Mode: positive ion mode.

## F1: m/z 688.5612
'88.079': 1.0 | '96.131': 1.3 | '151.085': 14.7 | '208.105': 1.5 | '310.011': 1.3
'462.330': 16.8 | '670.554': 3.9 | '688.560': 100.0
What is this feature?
Tentative composition C39H75N3NaO5+. Another ion of the same compound would help confirm this. RT 10.8 min.
Peak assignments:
- 688.560 C39H75N3NaO5+ (precursor)
- 462.330 C24H45N3NaO4+
- 208.105 C8H15N3NaO2+
- 151.085 C6H12N2NaO+

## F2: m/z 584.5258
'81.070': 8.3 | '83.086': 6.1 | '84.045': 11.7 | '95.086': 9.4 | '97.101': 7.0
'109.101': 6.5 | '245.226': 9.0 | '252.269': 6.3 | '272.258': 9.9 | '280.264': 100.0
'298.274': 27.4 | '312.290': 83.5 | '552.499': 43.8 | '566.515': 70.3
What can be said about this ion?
Tentatively the lipid Cer 35:1;O4 (C35H69NO5, [M+H]+). RT 11.0 min.
Peak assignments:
- 566.515 C35H68NO4+ loss of H2O
- 552.499 C34H66NO4+ loss of CH4O
- 312.290 C19H38NO2+
- 298.274 C18H36NO2+
- 280.264 C18H34NO+
- 272.258 C16H34NO2+
- 252.269 C17H34N+
- 245.226 C18H29+
- 109.101 C8H13+
- 97.101 C7H13+
- 95.086 C7H11+
- 84.045 C4H6NO+
- 83.086 C6H11+
- 81.070 C6H9+

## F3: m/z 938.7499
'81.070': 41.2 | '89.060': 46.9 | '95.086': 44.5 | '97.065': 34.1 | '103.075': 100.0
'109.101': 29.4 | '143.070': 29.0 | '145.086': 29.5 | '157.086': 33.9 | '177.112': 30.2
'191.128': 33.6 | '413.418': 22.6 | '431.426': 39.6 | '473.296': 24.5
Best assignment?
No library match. Formula: undetermined. Fragments with one fitting formula: 157.086 C8H13O3+, 145.086 C7H13O3+, 143.070 C7H11O3+, 109.101 C8H13+, 103.075 C5H11O2+, 97.065 C6H9O+, 95.086 C7H11+, 89.060 C4H9O2+, 81.070 C6H9+. RT 10.8 min.

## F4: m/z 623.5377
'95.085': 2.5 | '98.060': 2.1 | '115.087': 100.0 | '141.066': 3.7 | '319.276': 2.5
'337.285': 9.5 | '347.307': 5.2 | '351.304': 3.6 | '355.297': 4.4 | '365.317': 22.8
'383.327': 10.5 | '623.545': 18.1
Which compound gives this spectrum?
Ion C37H71N2O5+, likely [M+H]+ of C37H70N2O5; structure open. Likely class: Carboxylic acids and derivatives. RT 10.7 min.
Peak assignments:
- 383.327 C22H43N2O3+
- 365.317 C22H41N2O2+
- 355.297 C20H39N2O3+
- 347.307 C22H39N2O+
- 337.285 C20H37N2O2+
- 115.087 C5H11N2O+
Candidates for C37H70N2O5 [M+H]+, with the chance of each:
- CCCCCC=CCCCCCCCC(=O)OC(CCCCCCCC)CCCCCCCC(=O)NC(CCCN)C(=O)O 0.18
- CC(C)CCCCCCCC=CCCC(=O)OC(CCCCCCCCCCCC(C)C)CC(=O)NC(CCCN)C(=O)O (in silico) 0.06
- something else 0.76

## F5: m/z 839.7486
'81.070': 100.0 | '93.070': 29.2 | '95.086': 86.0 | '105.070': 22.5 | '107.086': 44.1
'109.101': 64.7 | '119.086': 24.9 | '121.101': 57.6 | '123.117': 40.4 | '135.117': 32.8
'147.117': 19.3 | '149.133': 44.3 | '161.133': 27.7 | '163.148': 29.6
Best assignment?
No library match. Formula: undetermined. Fragments with one fitting formula: 163.148 C12H19+, 161.133 C12H17+, 149.133 C11H17+, 147.117 C11H15+, 135.117 C10H15+, 123.117 C9H15+, 121.101 C9H13+, 119.086 C9H11+, 109.101 C8H13+, 107.086 C8H11+, 105.070 C8H9+, 95.086 C7H11+, 93.070 C7H9+, 81.070 C6H9+. RT 10.7 min.

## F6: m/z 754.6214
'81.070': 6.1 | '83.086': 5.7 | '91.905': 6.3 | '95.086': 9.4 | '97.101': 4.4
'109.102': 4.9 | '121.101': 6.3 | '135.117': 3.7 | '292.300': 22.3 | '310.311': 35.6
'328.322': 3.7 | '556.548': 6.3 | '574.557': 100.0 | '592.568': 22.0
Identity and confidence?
Ion C44H84NO8+, likely [M+H]+ of C44H83NO8; structure open. RT 10.7 min.
Peak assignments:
- 592.568 C38H74NO3+ loss of C6H10O5
- 574.557 C38H72NO2+ loss of C6H12O6
- 310.311 C20H40NO+
- 292.300 C20H38N+
- 121.101 C9H13+
- 109.102 C8H13+
- 97.101 C7H13+
- 95.086 C7H11+
- 83.086 C6H11+
- 81.070 C6H9+

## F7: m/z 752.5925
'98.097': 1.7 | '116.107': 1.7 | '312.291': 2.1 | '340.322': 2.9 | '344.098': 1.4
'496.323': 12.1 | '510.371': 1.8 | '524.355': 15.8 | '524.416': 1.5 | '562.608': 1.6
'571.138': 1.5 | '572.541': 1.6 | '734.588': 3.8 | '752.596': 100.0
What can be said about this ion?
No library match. Formula: undetermined. Fragments with one fitting formula: 116.107 C6H14NO+, 98.097 C6H12N+. RT 10.9 min.

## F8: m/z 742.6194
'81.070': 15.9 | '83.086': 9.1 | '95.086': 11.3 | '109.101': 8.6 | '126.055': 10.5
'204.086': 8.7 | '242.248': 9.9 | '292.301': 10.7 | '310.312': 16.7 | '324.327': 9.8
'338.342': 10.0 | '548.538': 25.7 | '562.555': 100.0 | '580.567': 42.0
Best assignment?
Likely the lipid HexCer 37:0;O3 (C43H85NO9, [M+H-H2O]+). RT 11.0 min.
Peak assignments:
- 580.567 C37H74NO3+ loss of C6H10O5
- 562.555 C37H72NO2+ loss of C6H12O6
- 338.342 C22H44NO+
- 324.327 C21H42NO+
- 310.312 C20H40NO+
- 292.301 C20H38N+
- 242.248 C15H32NO+
- 204.086 C8H14NO5+
- 126.055 C6H8NO2+
- 109.101 C8H13+
- 95.086 C7H11+
- 83.086 C6H11+
- 81.070 C6H9+

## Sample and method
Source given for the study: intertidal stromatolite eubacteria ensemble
Acquired on: Q Exactive
Preparation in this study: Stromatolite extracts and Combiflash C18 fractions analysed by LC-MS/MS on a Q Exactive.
Setting: intertidal pool
Project: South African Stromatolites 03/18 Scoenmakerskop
